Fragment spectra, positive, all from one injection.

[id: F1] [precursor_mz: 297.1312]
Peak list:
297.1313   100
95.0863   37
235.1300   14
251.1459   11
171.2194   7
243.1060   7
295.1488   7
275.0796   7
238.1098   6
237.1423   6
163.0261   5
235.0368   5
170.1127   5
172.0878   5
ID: Best ion formula, uncertain: C13H22NaO6+. A better scan would help confirm this. Retention time: 4.3 min.

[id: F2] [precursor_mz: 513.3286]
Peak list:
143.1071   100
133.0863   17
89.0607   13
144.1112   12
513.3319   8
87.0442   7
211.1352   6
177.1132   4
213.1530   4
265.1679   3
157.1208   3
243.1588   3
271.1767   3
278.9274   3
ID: Best ion formula, uncertain: C24H49O11+. A better scan would help confirm this. Confidence 0.85. Retention time: 4.3 min.
Annotated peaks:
87.0442 C4H7O2+
143.1071 C8H15O2+
513.3319 C24H49O11+ precursor

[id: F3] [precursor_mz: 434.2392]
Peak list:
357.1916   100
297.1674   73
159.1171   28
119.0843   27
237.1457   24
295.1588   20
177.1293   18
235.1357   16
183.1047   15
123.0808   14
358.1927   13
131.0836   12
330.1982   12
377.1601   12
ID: Ion C20H36NO9+, likely [M+NH4]+ of C20H32O9; structure open. A better scan would help confirm this. Confidence 0.86. Retention time: 4.3 min.
Annotated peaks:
119.0843 C9H11+
123.0808 C8H11O+
159.1171 C12H15+
183.1047 C13H13N+•
235.1357 C17H17N+•
297.1674 C16H25O5+
357.1916 C18H29O7+ loss of C2H7NO2

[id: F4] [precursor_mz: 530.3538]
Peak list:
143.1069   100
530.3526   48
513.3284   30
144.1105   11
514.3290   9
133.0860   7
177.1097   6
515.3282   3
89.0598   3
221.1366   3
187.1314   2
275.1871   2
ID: Likely CCCCCC(=O)OCCOCCOCCOCCOCCOCCOCCOCCOCCO (C24H48O11, [M+NH4]+). Class: Fatty Acyls. Confidence 0.72. Retention time: 4.3 min.
Annotated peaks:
143.1069 C8H15O2+ from *CCOC(=O)CCCCC
513.3284 C24H49O11+ loss of NH3
530.3526 C24H52NO11+ precursor
Possible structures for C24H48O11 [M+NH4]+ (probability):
CCCCCC(=O)OCCOCCOCCOCCOCCOCCOCCOCCOCCO, p=0.72
not listed, p=0.28

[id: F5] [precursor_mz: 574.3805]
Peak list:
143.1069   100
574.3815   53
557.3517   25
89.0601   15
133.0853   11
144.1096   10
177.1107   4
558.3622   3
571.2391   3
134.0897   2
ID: Tentatively CCCCCC(=O)OCCOCCOCCOCCOCCOCCOCCOCCOCCOCCO (C26H52O12, [M+NH4]+). Class: Fatty Acyls. Confidence 0.69. Retention time: 4.3 min.
Annotated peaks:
89.0601 C4H9O2+
143.1069 C8H15O2+
557.3517 C26H53O12+ loss of NH3
574.3815 C26H56NO12+ precursor
Possible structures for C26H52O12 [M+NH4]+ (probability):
CCCCCC(=O)OCCOCCOCCOCCOCCOCCOCCOCCOCCOCCO, p=0.69
CCC(C)(C)C(=O)OCCOCCOCCOCCOCCOCCOCCOCCOCCOCCO, p=0.04
not listed, p=0.27

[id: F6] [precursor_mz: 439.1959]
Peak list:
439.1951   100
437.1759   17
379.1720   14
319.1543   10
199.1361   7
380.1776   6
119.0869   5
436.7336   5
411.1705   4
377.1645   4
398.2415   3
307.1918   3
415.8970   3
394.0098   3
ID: Best ion formula, uncertain: C20H32NaO9+. A better scan would help confirm this. Retention time: 4.3 min.

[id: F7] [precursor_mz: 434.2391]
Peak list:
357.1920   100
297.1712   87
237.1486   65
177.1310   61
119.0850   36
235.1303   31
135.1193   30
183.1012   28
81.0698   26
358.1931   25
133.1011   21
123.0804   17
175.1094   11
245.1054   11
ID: Ion formula C20H36NO9+; adduct and structure open. A better scan would help confirm this. Confidence 0.91. Retention time: 4.3 min.
Annotated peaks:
81.0698 C6H9+
119.0850 C9H11+
123.0804 C8H11O+
183.1012 C10H15O3+
237.1486 C14H21O3+
297.1712 C19H23NO2+•
357.1920 C18H29O7+ loss of C2H7NO2

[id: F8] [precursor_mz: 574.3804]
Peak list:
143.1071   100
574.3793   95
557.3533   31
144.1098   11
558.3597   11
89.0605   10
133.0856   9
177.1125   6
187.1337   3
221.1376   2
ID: Likely CCCCCC(=O)OCCOCCOCCOCCOCCOCCOCCOCCOCCOCCO (C26H52O12, [M+NH4]+). Class: Fatty Acyls. Confidence 0.70. Retention time: 4.3 min.
Annotated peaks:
89.0605 C4H9O2+ from *CCOCCO
143.1071 C8H15O2+ from *CCOC(=O)CCCCC
557.3533 C26H53O12+ loss of NH3
574.3793 C26H56NO12+ precursor
Possible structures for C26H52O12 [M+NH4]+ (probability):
CCCCCC(=O)OCCOCCOCCOCCOCCOCCOCCOCCOCCOCCO, p=0.70
CCC(C)(C)C(=O)OCCOCCOCCOCCOCCOCCOCCOCCOCCOCCO, p=0.04
not listed, p=0.26

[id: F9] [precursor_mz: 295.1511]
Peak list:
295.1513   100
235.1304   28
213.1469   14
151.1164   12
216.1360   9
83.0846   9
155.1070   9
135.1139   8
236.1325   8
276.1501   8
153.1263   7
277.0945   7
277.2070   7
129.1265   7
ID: Best ion formula, uncertain: C14H24NaO5+. A better scan would help confirm this. Confidence 0.82. Retention time: 4.3 min.
Annotated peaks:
83.0846 C6H11+
129.1265 C8H17O+
153.1263 C10H17O+
155.1070 C9H15O2+
235.1304 C12H20NaO3+ loss of C2H4O2
295.1513 C14H24NaO5+ precursor

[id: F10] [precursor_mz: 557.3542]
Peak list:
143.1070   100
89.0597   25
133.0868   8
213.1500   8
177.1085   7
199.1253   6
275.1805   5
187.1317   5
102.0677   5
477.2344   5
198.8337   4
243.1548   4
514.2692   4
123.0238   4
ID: Best ion formula, uncertain: C26H53O12+. A better scan would help confirm this. Confidence 0.89. Retention time: 4.3 min.
Annotated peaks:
89.0597 C4H9O2+
143.1070 C8H15O2+
187.1317 C10H19O3+
275.1805 C21H23+

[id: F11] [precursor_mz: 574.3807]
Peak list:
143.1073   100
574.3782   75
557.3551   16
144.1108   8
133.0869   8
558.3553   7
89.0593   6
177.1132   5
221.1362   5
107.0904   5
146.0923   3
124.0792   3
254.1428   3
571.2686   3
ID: Best ion formula, uncertain: C26H56NO12+. A better scan would help confirm this. Confidence 0.90. Retention time: 4.4 min.
Annotated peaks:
89.0593 C4H9O2+
143.1073 C8H15O2+
557.3551 C26H53O12+ loss of NH3
574.3782 C26H56NO12+ precursor

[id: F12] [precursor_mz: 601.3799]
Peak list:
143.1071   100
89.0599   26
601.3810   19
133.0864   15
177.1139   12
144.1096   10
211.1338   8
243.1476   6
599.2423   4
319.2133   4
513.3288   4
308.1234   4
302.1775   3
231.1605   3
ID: Best ion formula, uncertain: C28H57O13+. Confidence 0.66. Retention time: 4.4 min.
Annotated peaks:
89.0599 C4H9O2+
143.1071 C8H15O2+
211.1338 C12H19O3+
601.3810 C28H57O13+ precursor
Possible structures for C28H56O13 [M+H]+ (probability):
CCCCCC(=O)OCCOCCOCCOCCOCCOCCOCCOCCOCCOCCOCCO, p=0.48
not listed, p=0.52

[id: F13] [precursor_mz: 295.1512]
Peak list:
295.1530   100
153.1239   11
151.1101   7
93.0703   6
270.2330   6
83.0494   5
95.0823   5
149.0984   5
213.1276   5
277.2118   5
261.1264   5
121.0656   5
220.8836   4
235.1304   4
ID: Best ion formula, uncertain: C14H24NaO5+. Confidence 0.76. Retention time: 4.4 min.
Annotated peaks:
83.0494 C5H7O+
93.0703 C7H9+
151.1101 C8H16NaO+
153.1239 C8H18NaO+
235.1304 C12H20NaO3+ loss of C2H4O2
295.1530 C14H24NaO5+ precursor
Possible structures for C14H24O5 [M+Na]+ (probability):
CC(=O)OC1CC(C(C)(C)O)C(OC(C)=O)CC1C, p=0.07
CCC1(CCOC(C)=O)OC(C)C(OC(C)=O)C1C, p=0.04
not listed, p=0.89

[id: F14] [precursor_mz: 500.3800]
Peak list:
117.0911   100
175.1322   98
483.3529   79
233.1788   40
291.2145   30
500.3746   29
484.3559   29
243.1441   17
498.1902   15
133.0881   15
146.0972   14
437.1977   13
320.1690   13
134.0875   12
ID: Tentatively PPG (8), CC(O)COC(C)COC(C)COC(C)COC(C)COC(C)COC(C)COC(C)CO (C24H50O9, [M+NH4]+). Retention time: 4.4 min.

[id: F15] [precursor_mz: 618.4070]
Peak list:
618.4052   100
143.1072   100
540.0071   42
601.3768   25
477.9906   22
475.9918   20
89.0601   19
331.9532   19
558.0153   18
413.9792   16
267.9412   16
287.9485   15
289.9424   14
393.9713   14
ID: Ion C28H60NO13+, likely [M+NH4]+ of C28H56O13; structure open. Retention time: 4.4 min.

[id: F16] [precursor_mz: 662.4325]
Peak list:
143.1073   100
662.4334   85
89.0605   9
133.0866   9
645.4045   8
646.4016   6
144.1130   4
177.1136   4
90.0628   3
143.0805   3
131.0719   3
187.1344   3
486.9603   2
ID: Tentatively CCCCCC(=O)OCCOCCOCCOCCOCCOCCOCCOCCOCCOCCOCCOCCO (C30H60O14, [M+NH4]+). Class: Fatty Acyls. Confidence 0.68. Retention time: 4.4 min.
Annotated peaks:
89.0605 C4H9O2+
143.1073 C8H15O2+
645.4045 C30H61O14+ loss of NH3
646.4016 C29H60NO14+ loss of CH4
662.4334 C30H64NO14+ precursor
Possible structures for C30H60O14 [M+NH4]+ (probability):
CCCCCC(=O)OCCOCCOCCOCCOCCOCCOCCOCCOCCOCCOCCOCCO, p=0.68
not listed, p=0.32

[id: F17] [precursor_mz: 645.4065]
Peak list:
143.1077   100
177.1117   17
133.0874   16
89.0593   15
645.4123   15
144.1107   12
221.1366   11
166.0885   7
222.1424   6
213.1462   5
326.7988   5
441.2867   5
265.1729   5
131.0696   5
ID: Ion formula C30H61O14+; adduct and structure open. Retention time: 4.4 min.

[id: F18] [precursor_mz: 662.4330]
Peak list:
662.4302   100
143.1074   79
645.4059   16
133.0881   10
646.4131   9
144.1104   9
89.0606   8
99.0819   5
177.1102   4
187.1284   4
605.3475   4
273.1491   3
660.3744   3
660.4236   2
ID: Ion formula C30H64NO14+; adduct and structure open. A better scan would help confirm this. Confidence 0.94. Retention time: 4.4 min.
Annotated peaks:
143.1074 C8H15O2+
645.4059 C30H61O14+ loss of NH3
662.4302 C30H64NO14+ precursor

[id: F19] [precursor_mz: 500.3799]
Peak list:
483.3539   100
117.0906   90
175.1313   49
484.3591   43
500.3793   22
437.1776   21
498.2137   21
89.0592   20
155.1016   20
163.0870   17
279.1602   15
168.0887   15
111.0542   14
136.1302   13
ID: [M+NH4]+ of C24H50O9; a weak lead is PPG (8), CC(O)COC(C)COC(C)COC(C)COC(C)COC(C)COC(C)COC(C)CO or something close to it. Retention time: 4.4 min.

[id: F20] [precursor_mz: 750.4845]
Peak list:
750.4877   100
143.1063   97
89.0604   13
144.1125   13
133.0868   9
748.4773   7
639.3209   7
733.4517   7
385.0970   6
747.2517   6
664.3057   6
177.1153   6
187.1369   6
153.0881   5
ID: Ion C34H72NO16+, likely [M+NH4]+ of C34H68O16; structure open. A better scan would help confirm this. Confidence 0.83. Retention time: 4.4 min.
Annotated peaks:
89.0604 C4H9O2+
143.1063 C8H15O2+
385.0970 C13H21O13+
733.4517 C34H69O16+ loss of NH3
750.4877 C34H72NO16+ precursor
Possible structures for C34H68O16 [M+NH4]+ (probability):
CCCCCC(=O)OCCOCCOCCOCCOCCOCCOCCOCCOCCOCCOCCOCCOCCOCCO (in silico), p=0.16
not listed, p=0.84

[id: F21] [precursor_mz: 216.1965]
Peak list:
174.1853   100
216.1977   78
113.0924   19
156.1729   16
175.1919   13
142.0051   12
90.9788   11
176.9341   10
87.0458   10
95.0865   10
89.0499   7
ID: Losses from the precursor: C2H2O to 174.1853. Fragments with one fitting formula: 174.1853 C10H24NO+. Retention time: 4.4 min.

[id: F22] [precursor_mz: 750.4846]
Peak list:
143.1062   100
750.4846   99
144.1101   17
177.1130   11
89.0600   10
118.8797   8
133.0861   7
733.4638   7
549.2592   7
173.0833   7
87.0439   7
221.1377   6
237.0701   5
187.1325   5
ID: Ion C34H72NO16+, likely [M+NH4]+ of C34H68O16; structure open. A better scan would help confirm this. Confidence 0.80. Retention time: 4.5 min.
Annotated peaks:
87.0439 C4H7O2+
89.0600 C4H9O2+
143.1062 C8H15O2+
187.1325 C10H19O3+
221.1377 C10H21O5+
750.4846 C34H72NO16+ precursor
Possible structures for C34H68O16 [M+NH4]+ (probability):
CCCCCC(=O)OCCOCCOCCOCCOCCOCCOCCOCCOCCOCCOCCOCCOCCOCCO (in silico), p=0.14
not listed, p=0.86

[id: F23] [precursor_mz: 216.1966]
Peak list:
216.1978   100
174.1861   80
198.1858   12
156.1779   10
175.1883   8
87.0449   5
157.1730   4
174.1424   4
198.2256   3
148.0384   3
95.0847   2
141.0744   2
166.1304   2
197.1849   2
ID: Losses from the precursor: H2O to 198.1858, C2H2O to 174.1861. Fragments with one fitting formula: 87.0449 C4H7O2+. Retention time: 4.5 min.

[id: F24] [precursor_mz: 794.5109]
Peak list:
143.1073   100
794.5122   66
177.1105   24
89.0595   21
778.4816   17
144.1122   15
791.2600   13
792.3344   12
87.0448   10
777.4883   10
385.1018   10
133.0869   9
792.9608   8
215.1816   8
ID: Best ion formula, uncertain: C36H76NO17+. Confidence 0.54. Retention time: 4.5 min.
Annotated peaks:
87.0448 C4H7O2+
89.0595 C4H9O2+
143.1073 C8H15O2+
778.4816 C35H72NO17+ loss of CH4
794.5122 C36H76NO17+ precursor
Possible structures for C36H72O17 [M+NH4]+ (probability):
CCC(C)(C)C(=O)OCCOCCOCCOCCOCCOCCOCCOCCOCCOCCOCCOCCOCCOCCOCCO, p=0.15
not listed, p=0.85

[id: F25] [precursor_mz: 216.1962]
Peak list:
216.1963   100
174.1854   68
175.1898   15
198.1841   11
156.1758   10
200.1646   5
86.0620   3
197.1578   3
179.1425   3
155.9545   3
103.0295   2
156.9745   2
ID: Ion C12H26NO2+, likely [M+H]+ of C12H25NO2; structure open. A better scan would help confirm this. Confidence 0.91. Retention time: 4.5 min.
Annotated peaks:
174.1854 C10H24NO+ loss of C2H2O
198.1841 C12H24NO+ loss of H2O
200.1646 C11H22NO2+ loss of CH4
216.1963 C12H26NO2+ precursor
Possible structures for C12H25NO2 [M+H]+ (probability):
CC(=O)NCCCCCCCCCCO (in silico), p=0.09
CCCCCCCCN(CCO)C(C)=O (in silico), p=0.05
not listed, p=0.86

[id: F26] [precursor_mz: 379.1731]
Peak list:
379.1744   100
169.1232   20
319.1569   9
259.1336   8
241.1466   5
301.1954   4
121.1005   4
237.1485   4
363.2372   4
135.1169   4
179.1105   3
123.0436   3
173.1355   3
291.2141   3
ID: Best ion formula, uncertain: C20H27O7+. A better scan would help confirm this. Retention time: 4.5 min.

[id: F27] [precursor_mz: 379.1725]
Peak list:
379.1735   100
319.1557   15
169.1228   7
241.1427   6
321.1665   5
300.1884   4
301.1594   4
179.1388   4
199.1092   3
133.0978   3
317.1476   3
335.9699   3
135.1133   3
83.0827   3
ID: Best ion formula, uncertain: C18H28NaO7+. Retention time: 4.5 min.

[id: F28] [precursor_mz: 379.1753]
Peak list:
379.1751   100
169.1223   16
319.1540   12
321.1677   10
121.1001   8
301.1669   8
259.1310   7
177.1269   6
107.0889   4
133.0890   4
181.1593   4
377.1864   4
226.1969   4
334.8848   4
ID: Best ion formula, uncertain: C20H27O7+. Retention time: 4.5 min.

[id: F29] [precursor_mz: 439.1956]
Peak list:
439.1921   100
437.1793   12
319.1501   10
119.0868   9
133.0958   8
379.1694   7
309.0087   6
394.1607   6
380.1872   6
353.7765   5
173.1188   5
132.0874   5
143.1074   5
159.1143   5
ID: Best ion formula, uncertain: C20H32NaO9+. A better scan would help confirm this. Retention time: 4.5 min.

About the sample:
Sample origin: Homo sapiens
Mass spectrometer: maXis
Study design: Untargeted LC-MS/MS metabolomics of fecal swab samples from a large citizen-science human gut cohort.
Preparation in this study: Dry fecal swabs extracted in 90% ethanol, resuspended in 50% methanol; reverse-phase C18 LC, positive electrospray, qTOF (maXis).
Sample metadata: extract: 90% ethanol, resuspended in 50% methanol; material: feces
Project: AmericanGut3K dataset
